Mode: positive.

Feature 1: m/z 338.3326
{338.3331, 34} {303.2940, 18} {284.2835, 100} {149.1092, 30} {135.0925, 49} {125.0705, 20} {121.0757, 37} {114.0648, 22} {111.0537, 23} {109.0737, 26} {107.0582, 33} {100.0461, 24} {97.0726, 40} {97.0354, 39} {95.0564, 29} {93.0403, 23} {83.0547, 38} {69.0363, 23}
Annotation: Neutral losses: H2O + NH3 to 303.2940. Fragments with one fitting formula: 125.0705 C6H9N2O+, 121.0757 C7H9N2+. No formula scored well. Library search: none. tR 412 s.

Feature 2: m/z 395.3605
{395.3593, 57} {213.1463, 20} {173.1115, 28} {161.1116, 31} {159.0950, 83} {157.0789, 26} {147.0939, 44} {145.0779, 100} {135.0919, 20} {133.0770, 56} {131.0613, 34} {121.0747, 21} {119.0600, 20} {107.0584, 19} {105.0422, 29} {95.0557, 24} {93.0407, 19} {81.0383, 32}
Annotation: Fragments with one fitting formula: 135.0919 C8H11N2+, 119.0600 C7H7N2+. No formula scored well. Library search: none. tR 414 s.

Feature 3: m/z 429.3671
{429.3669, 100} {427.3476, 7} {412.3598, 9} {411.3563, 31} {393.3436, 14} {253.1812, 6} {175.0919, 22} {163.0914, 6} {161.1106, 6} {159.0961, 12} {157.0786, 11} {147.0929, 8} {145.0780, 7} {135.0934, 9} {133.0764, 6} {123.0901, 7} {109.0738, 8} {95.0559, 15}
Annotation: Neutral losses: H2O to 411.3563. No formula scored well. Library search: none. tR 414 s.

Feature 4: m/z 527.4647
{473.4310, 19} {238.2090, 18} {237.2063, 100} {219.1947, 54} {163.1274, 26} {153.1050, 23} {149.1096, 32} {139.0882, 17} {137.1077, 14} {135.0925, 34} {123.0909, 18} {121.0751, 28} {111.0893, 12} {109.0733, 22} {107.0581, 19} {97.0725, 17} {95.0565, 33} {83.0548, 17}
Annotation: Neutral losses: 3 H2O to 473.4310. Fragments with one fitting formula: 137.1077 C8H13N2+. No formula scored well. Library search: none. tR 423 s.

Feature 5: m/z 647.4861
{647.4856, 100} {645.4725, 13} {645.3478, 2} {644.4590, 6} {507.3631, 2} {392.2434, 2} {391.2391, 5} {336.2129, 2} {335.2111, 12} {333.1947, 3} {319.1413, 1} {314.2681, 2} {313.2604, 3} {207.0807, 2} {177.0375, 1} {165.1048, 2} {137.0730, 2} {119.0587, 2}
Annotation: No formula scored well. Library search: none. tR 428 s.

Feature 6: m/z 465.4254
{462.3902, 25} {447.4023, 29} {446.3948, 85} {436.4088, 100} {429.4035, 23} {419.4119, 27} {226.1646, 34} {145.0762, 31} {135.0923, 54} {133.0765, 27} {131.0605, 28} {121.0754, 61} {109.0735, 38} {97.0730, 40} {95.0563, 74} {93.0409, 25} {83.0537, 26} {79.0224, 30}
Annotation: Neutral losses: 2 H2O to 429.4035. Fragments with one fitting formula: 131.0605 C8H7N2+. No formula scored well. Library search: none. tR 429 s.

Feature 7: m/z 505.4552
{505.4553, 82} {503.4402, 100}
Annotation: Ranked ion formulas (unconfirmed): C32H61N2S+ (64% of fragment height). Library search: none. tR 431 s.

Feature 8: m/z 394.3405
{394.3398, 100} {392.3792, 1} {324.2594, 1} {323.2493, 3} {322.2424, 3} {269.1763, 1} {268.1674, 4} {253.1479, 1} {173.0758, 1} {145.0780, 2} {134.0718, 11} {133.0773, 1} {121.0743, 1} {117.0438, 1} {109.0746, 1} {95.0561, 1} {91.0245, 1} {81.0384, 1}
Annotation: Fragments with one fitting formula: 134.0718 C7H8N3+. No formula scored well. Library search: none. tR 437 s.

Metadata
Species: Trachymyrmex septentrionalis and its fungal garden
Acquired on: impact HD
This injection: material: fungus garden; extract: dichloromethane:methanol 2:1; latitude and longitude as deposited: 39.78 N, 74.63 W
Project: Trachymyrmex septentrionalis fungus gardens - NJ2017-NC2019
Tags: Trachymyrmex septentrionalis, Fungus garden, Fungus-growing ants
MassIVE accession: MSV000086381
